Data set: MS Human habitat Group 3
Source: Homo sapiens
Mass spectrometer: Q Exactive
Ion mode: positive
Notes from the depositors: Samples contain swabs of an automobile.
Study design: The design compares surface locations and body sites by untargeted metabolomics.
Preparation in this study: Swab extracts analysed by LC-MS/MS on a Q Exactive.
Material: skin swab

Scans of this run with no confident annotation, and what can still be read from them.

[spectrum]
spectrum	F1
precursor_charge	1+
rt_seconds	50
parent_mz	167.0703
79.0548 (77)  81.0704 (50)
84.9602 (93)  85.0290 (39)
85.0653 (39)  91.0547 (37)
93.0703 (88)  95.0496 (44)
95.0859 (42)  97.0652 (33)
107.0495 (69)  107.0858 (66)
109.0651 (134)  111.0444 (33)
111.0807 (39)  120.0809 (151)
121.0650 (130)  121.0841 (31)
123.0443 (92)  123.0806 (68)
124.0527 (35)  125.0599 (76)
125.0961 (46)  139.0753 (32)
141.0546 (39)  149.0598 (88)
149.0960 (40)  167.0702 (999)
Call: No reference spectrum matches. No formula scored well. Precursor loses H2O to 149.0598, C2H2O to 125.0599, CH2O2 to 121.0650, C2H2O3 to 93.0703. By mass alone: 141.0546 C7H9O3+, 125.0599 C7H9O2+, 123.0806 C8H11O+, 123.0443 C7H7O2+, 121.0650 C8H9O+, 111.0807 C7H11O+, 111.0444 C6H7O2+, 109.0651 C7H9O+, 107.0858 C8H11+, 107.0495 C7H7O+, 97.0652 C6H9O+, 95.0859 C7H11+, 95.0496 C6H7O+, 93.0703 C7H9+, 91.0547 C7H7+, 85.0653 C5H9O+, 85.0290 C4H5O2+, 81.0704 C6H9+, 79.0548 C6H7+. Commonly read as 91.0547 (benzyl or tropylium), though other structures fit.

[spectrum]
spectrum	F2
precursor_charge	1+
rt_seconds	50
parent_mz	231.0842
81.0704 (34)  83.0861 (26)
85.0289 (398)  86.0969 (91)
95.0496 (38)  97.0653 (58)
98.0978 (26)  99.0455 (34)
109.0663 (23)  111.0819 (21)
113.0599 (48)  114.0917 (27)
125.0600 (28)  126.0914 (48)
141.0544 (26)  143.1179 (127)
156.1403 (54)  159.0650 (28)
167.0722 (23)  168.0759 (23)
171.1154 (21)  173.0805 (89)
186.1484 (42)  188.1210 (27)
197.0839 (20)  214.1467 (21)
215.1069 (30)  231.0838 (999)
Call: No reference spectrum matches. No formula scored well. By mass alone: 126.0914 C7H12NO+, 95.0496 C6H7O+, 81.0704 C6H9+.

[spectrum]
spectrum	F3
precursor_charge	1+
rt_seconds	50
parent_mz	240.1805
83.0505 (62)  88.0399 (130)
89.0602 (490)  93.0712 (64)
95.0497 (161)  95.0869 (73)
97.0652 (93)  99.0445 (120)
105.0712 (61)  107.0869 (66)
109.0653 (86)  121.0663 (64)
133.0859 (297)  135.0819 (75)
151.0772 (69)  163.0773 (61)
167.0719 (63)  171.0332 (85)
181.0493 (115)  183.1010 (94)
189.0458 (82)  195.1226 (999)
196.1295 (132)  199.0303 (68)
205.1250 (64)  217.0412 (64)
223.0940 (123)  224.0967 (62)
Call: Likely 3,6,9,12-Tetraoxatetradecan-1-ol, CCOCCOCCOCCOCCO (C10H22O5, [M+NH4]+). This scan alone may not settle the call.
Ranked candidates for C10H22O5 [M+NH4]+: 3,6,9,12-Tetraoxatetradecan-1-ol, CCOCCOCCOCCOCCO, p=72% | other, p=28%
Peak assignments: 195.1226 = C8H19O5+ (C2H7N lost) | 109.0653 = C7H9O+ | 99.0445 = C5H7O2+ | 97.0652 = C6H9O+ | 95.0497 = C6H7O+ | 89.0602 = C4H9O2+

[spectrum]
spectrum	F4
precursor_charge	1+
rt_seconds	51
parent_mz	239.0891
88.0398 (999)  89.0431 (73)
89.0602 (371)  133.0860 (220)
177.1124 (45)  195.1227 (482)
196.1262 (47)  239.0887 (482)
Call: Best ion formula, uncertain: C10H16NaO5+. This ion alone may not settle the call. Much of the strong signal is not assigned to this ion.

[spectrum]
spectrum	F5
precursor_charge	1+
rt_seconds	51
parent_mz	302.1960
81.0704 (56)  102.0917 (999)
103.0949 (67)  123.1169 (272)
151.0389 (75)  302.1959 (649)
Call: Likely CC1(C)CC(OC(=O)CCC(=O)O)CC(C)(C)N1CCO (C15H27NO5, [M+H]+).
Ranked candidates for C15H27NO5 [M+H]+: CC1(C)CC(OC(=O)CCC(=O)O)CC(C)(C)N1CCO, p=71% | other, p=29%
Peak assignments: 302.1959 = C15H28NO5+ precursor | 151.0389 = C8H7O3+ | 123.1169 = C9H15+ | 102.0917 = C5H12NO+ | 81.0704 = C6H9+

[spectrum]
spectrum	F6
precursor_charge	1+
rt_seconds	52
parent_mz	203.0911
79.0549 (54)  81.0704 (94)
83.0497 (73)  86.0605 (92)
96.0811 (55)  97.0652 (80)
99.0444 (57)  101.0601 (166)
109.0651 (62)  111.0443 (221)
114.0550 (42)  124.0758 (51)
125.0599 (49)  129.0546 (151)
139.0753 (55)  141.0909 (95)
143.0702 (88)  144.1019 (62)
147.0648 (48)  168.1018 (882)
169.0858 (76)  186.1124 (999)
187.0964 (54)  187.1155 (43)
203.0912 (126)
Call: Composition C9H15O5+; not identified further. This scan alone may not settle the call. Much of the strong signal is not assigned to this ion.

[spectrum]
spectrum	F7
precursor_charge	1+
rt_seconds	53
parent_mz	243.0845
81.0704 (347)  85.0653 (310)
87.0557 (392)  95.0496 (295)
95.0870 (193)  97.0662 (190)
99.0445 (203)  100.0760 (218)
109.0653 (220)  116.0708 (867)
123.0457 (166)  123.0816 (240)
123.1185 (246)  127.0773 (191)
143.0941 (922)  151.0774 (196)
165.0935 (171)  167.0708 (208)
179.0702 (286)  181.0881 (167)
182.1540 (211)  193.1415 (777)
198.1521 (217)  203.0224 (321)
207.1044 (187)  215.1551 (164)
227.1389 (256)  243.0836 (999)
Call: Best ion formula, uncertain: C9H16NaO6+. This ion alone may not settle the call. Much of the strong signal is not assigned to this ion.

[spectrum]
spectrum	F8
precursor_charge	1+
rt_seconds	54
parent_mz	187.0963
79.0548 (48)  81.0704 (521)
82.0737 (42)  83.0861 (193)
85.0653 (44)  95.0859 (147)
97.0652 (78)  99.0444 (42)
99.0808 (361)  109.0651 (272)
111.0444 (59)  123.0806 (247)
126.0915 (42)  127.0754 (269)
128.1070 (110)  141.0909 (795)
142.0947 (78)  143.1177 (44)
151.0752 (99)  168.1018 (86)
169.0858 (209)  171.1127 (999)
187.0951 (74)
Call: Likely formula C9H14O4 ([M+H]+, ion C9H15O4+).
Peak assignments: 187.0951 = C9H15O4+ precursor | 169.0858 = C9H13O3+ (H2O lost) | 151.0752 = C9H11O2+ (2 H2O lost) | 141.0909 = C8H13O2+ (CH2O2 lost) | 127.0754 = C7H11O2+ (C2H4O2 lost) | 123.0806 = C8H11O+ (CH2O2 + H2O lost) | 111.0444 = C6H7O2+ (C3H8O2 lost) | 109.0651 = C7H9O+ (C2H6O3 lost) | 99.0808 = C6H11O+ (C3H4O3 lost) | 99.0444 = C5H7O2+ (C4H8O2 lost) | 97.0652 = C6H9O+ (C3H6O3 lost) | 95.0859 = C7H11+ (C2H4O4 lost) | 85.0653 = C5H9O+ | 83.0861 = C6H11+ | 81.0704 = C6H9+ | 79.0548 = C6H7+

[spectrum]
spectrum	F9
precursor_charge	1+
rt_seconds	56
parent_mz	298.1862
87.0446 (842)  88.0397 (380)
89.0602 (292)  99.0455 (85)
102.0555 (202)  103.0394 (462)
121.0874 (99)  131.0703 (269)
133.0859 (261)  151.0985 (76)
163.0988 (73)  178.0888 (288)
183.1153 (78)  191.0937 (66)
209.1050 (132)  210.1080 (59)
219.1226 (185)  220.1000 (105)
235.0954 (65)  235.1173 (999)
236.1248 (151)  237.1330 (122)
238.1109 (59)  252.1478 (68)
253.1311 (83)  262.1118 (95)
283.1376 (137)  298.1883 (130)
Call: Best ion formula, uncertain: C12H28NO7+.
Peak assignments: 298.1883 = C12H28NO7+ precursor | 237.1330 = C10H21O6+ (C2H7NO lost) | 235.1173 = C10H19O6+ (C2H9NO lost) | 219.1226 = C10H19O5+ (C2H9NO2 lost) | 131.0703 = C6H11O3+ | 103.0394 = C4H7O3+ | 89.0602 = C4H9O2+ | 87.0446 = C4H7O2+

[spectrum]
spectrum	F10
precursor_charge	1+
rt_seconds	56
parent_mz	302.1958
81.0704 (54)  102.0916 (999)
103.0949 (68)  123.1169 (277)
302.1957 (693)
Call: [M+H]+ of C15H27NO5; best candidate, uncertain: CC1(C)CC(OC(=O)CCC(=O)O)CC(C)(C)N1CCO.
Ranked candidates for C15H27NO5 [M+H]+: CC1(C)CC(OC(=O)CCC(=O)O)CC(C)(C)N1CCO, p=66% | CC1(C)CC(O)CC(C)(C)N1CCOC(=O)CCC(=O)O, p=5% | CCON1C(C)(C)CC(OC(=O)CCC(=O)O)CC1(C)C, p=4% | CC(O)N1C(C)(C)CC(OC(=O)CCC(=O)O)CC1(C)C, p=3% | other, p=22%
Peak assignments: 302.1957 = C15H28NO5+ precursor | 123.1169 = C9H15+ | 102.0916 = C5H12NO+ | 81.0704 = C6H9+

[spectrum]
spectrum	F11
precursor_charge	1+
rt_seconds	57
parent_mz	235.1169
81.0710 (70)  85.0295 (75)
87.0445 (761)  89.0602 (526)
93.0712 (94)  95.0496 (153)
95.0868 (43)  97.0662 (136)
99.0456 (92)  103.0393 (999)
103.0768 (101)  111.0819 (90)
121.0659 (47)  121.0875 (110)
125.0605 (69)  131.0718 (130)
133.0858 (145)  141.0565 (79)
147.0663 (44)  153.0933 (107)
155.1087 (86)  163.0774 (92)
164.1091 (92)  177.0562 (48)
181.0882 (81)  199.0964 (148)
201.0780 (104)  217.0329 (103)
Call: Best ion formula, uncertain: C10H19O6+.
Peak assignments: 199.0964 = C10H15O4+ (2 H2O lost) | 125.0605 = C7H9O2+ | 103.0393 = C4H7O3+ | 95.0496 = C6H7O+ | 89.0602 = C4H9O2+ | 87.0445 = C4H7O2+

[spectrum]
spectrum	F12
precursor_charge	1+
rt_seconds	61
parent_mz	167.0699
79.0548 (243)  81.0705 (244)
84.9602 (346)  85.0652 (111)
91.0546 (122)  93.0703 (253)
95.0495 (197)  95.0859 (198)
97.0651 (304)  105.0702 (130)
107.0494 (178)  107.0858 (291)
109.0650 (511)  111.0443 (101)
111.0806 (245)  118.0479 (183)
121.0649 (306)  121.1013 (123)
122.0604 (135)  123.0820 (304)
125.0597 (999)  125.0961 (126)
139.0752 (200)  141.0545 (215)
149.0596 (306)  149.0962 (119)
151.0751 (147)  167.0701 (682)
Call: Likely formula C9H10O3 ([M+H]+, ion C9H11O3+).
Ranked candidates for C9H10O3 [M+H]+: 3-(4-hydroxyphenyl)propionic acid, O=C(O)CCc1ccc(O)cc1, p=7% | methyl 4-hydroxyphenylacetate, COC(=O)Cc1ccc(O)cc1, p=4% | 3-methoxy-1,3-dihydro-2-benzofuran-1-ol, COC1OC(O)c2ccccc21, p=4% | other, p=85%
Peak assignments: 167.0701 = C9H11O3+ precursor | 149.0596 = C9H9O2+ (H2O lost) | 141.0545 = C7H9O3+ (C2H2 lost) | 139.0752 = C8H11O2+ (CO lost) | 125.0597 = C7H9O2+ (C2H2O lost) | 121.0649 = C8H9O+ (CH2O2 lost) | 111.0806 = C7H11O+ (C2O2 lost) | 111.0443 = C6H7O2+ (C3H4O lost) | 109.0650 = C7H9O+ (C2H2O2 lost) | 107.0494 = C7H7O+ (C2H4O2 lost) | 105.0702 = C8H9+ (CH2O3 lost) | 97.0651 = C6H9O+ (C3H2O2 lost) | 95.0859 = C7H11+ (C2O3 lost) | 95.0495 = C6H7O+ (C3H4O2 lost) | 93.0703 = C7H9+ (C2H2O3 lost) | 91.0546 = C7H7+ (C2H4O3 lost) | 85.0652 = C5H9O+ (C4H2O2 lost) | 81.0705 = C6H9+ (C3H2O3 lost) | 79.0548 = C6H7+ (C3H4O3 lost)

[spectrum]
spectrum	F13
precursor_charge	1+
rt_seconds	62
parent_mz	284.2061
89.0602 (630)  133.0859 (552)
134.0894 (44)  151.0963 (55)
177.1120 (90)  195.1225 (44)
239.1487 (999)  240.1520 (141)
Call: [M+NH4]+ of C12H26O6; best candidate, uncertain: 3,6,9,12,15-Pentaoxaheptadecan-1-ol, CCOCCOCCOCCOCCOCCO.
Ranked candidates for C12H26O6 [M+NH4]+: 3,6,9,12,15-Pentaoxaheptadecan-1-ol, CCOCCOCCOCCOCCOCCO, p=55% | other, p=45%
Peak assignments: 239.1487 = C10H23O6+ (C2H7N lost) | 195.1225 = C8H19O5+ (C4H11NO lost) | 151.0963 = C6H15O4+ | 89.0602 = C4H9O2+

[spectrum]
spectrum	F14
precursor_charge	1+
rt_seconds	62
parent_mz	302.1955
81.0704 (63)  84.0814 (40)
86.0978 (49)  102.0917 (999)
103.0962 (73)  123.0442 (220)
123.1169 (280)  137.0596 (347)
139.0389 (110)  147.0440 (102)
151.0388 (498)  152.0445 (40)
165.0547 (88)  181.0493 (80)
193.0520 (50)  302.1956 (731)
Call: Likely CC1(C)CC(OC(=O)CCC(=O)O)CC(C)(C)N1CCO (C15H27NO5, [M+H]+).
Ranked candidates for C15H27NO5 [M+H]+: CC1(C)CC(OC(=O)CCC(=O)O)CC(C)(C)N1CCO, p=70% | other, p=30%
Peak assignments: 302.1956 = C15H28NO5+ precursor | 165.0547 = C9H9O3+ | 151.0388 = C8H7O3+ | 147.0440 = C9H7O2+ | 139.0389 = C7H7O3+ | 137.0596 = C8H9O2+ | 123.1169 = C9H15+ | 123.0442 = C7H7O2+ | 102.0917 = C5H12NO+ | 84.0814 = C5H10N+ tetrahydropyridinium (piperidine type) | 81.0704 = C6H9+

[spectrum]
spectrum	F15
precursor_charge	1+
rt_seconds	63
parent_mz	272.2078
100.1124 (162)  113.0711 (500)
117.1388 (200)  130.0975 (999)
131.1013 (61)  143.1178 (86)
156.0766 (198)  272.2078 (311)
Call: Best ion formula, uncertain: C12H26N5O2+.
Peak assignments: 272.2078 = C12H26N5O2+ precursor | 156.0766 = C6H10N3O2+ | 143.1178 = C7H15N2O+ | 130.0975 = C5H12N3O+ | 117.1388 = C6H17N2+ | 113.0711 = C5H9N2O+ | 100.1124 = C6H14N+

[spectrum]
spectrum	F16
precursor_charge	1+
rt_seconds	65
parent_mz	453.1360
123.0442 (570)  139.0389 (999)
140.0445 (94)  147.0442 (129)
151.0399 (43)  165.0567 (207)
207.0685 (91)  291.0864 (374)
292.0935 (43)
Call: Tentatively Catechin 7-O-glucopyranoside, OCC1OC(Oc2cc(O)c3c(c2)OC(c2ccc(O)c(O)c2)C(O)C3)C(O)C(O)C1O or a related isomer (C21H24O11, [M+H]+).
Ranked candidates for C21H24O11 [M+H]+: Catechin 7-O-glucopyranoside, OCC1OC(Oc2cc(O)c3c(c2)OC(c2ccc(O)c(O)c2)C(O)C3)C(O)C(O)C1O, p=50% | Catechin-5-O-glucoside, OCC1OC(Oc2cc(O)cc3c2CC(O)C(c2ccc(O)c(O)c2)O3)C(O)C(O)C1O, p=17% | Catechin 4'-O-glucopyranoside, OCC1OC(Oc2ccc(C3Oc4cc(O)cc(O)c4CC3O)cc2O)C(O)C(O)C1O, p=7% | Catechin 3'-glucoside, OCC1OC(Oc2cc(C3Oc4cc(O)cc(O)c4CC3O)ccc2O)C(O)C(O)C1O, p=5% | other, p=21%
Peak assignments: 291.0864 = C15H15O6+ | 151.0399 = C8H7O3+ | 147.0442 = C9H7O2+ | 139.0389 = C7H7O3+ | 123.0442 = C7H7O2+

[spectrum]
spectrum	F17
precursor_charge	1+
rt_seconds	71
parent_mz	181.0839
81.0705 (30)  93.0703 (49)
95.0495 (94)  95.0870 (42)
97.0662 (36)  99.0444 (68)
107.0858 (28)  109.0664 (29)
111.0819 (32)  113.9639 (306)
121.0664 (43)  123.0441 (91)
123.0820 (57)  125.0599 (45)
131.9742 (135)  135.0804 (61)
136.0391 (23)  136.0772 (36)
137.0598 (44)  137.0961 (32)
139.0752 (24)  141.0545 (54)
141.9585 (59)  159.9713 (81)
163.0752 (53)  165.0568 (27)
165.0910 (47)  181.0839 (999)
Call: Best ion formula, uncertain: C8H14NaO3+. This spectrum alone may not be enough to confirm it.

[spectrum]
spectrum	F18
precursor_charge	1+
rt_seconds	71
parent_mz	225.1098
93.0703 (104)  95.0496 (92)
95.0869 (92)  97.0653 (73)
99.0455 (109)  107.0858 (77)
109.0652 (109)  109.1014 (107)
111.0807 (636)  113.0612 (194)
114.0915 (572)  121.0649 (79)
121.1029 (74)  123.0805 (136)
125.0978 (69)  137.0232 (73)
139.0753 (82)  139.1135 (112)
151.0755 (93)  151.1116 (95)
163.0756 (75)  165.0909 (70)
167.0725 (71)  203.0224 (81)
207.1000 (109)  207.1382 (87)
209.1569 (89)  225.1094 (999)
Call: Best ion formula, uncertain: C10H18NaO4+.
Ranked candidates for C10H18O4 [M+Na]+: Sebacic acid, O=C(O)CCCCCCCCC(=O)O, p=12% | other, p=88%
Peak assignments: 225.1094 = C10H18NaO4+ precursor | 207.1000 = C10H16NaO3+ (H2O lost) | 165.0909 = C10H13O2+ (H5NaO2 lost) | 151.1116 = C10H15O+ (H3NaO3 lost) | 151.0755 = C9H11O2+ (CH7NaO2 lost) | 139.0753 = C8H11O2+ (C2H7NaO2 lost) | 123.0805 = C8H11O+ | 121.0649 = C8H9O+ | 111.0807 = C7H11O+ | 109.1014 = C8H13+ | 109.0652 = C7H9O+ | 107.0858 = C8H11+ | 97.0653 = C6H9O+ | 95.0496 = C6H7O+ | 93.0703 = C7H9+

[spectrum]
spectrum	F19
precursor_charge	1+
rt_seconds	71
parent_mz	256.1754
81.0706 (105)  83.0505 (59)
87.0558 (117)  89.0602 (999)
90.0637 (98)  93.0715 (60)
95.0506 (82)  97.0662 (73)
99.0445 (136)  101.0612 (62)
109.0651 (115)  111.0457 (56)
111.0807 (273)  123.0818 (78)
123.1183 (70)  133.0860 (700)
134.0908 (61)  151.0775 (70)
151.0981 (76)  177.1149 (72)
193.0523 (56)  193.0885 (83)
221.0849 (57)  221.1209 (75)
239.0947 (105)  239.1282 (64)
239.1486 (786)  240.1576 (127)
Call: [M+NH4]+ of C10H22O6; best candidate, uncertain: pentaethylene glycol, OCCOCCOCCOCCOCCO.
Ranked candidates for C10H22O6 [M+NH4]+: pentaethylene glycol, OCCOCCOCCOCCOCCO, p=52% | other, p=48%
Peak assignments: 239.1486 = C10H23O6+ (NH3 lost) | 111.0807 = C7H11O+ | 109.0651 = C7H9O+ | 99.0445 = C5H7O2+ | 89.0602 = C4H9O2+ | 81.0706 = C6H9+
